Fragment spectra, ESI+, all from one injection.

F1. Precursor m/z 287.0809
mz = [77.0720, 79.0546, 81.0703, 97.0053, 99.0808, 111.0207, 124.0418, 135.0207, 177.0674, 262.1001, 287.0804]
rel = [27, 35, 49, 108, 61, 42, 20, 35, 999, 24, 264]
ann = ["", "", "C6H9+", "CH6O3P+", "C6H11O+", "C2H8O3P+", "", "", "C7H14O3P+ (*CC1(CC)COP(C)(=O)OC1)", "", "precursor"]
Which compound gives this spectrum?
[M+H]+ of C9H20O6P2, probably CCC1(COP(C)(=O)OC)COP(C)(=O)OC1. Likely class: Organooxygen compounds. RT 2.2 min.
Chance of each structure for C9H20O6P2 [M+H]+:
- CCC1(COP(C)(=O)OC)COP(C)(=O)OC1: 0.78
- something else: 0.22

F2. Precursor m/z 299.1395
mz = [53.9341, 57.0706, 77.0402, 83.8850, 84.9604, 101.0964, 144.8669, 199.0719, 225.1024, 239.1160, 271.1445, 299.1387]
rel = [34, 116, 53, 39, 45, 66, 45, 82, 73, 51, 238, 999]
ann = ["", "C4H9+", "", "", "", "C6H13O+", "", "", "C14H13N2O+", "", "C16H19N2O2+", "precursor"]
Annotation?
Best ion formula, uncertain: C17H19N2O3+. RT 3.6 min.

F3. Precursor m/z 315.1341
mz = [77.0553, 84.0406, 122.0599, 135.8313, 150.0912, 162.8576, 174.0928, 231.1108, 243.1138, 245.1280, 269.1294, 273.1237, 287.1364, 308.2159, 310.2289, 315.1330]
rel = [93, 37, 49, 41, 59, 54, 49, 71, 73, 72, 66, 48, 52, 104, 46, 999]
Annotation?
Best ion formula, uncertain: C17H19N2O4+. RT 3.9 min.

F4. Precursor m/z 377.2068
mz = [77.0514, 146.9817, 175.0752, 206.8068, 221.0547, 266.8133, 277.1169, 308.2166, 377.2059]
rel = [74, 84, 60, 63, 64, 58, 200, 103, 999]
ann = ["", "C2H5NaO4P+", "", "", "C6H15NaO5P+", "", "C10H23NaO5P+", "", "precursor"]
What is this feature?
C16H35NaO6P+; most likely C16H35O6P as [M+Na]+. No structure assigned. Another ion of the same compound would help confirm this. RT 5.4 min.

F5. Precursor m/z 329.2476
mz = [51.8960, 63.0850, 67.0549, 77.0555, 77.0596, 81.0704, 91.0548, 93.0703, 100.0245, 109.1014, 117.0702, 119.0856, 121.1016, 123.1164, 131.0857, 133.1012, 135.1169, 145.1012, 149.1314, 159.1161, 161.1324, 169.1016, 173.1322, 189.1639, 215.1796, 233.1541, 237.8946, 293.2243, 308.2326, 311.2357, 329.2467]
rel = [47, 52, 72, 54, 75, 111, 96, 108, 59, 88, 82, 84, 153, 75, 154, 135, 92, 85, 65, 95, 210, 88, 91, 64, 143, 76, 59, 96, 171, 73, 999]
ann = ["", "", "C5H7+", "", "C3H9O2+", "C6H9+", "C7H7+", "C7H9+", "", "C8H13+", "C9H9+", "C9H11+", "C9H13+", "C9H15+", "C10H11+", "C10H13+", "C10H15+", "C11H13+", "", "C12H15+", "C12H17+", "C13H13+", "C13H17+", "C14H21+", "C16H23+", "C15H21O2+", "", "", "", "", "precursor"]
What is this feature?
Probably FA 22:6, C22H32O2, as [M+H]+. RT 6.3 min.

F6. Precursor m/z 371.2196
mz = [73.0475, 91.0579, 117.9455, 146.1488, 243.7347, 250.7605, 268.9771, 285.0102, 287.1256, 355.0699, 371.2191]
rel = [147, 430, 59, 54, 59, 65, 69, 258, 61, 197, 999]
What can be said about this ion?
Reads as siloxane background ion. RT 6.8 min.

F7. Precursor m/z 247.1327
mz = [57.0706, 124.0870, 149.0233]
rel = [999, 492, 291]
ann = ["C4H9+", "", "C8H5O3+"]
Best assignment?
Best ion formula, uncertain: C15H19O3+. RT 7.0 min.

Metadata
Organism: Homo sapiens
Instrument: Q Exactive
Study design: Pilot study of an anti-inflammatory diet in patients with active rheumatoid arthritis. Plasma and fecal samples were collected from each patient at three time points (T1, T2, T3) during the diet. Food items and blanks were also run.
Clinical group: rheumatoid arthritis
Material: blood plasma
Extract: methanol-water (1:1)
Treatment: anti-inflammatory diet
Time: visit T1
Method: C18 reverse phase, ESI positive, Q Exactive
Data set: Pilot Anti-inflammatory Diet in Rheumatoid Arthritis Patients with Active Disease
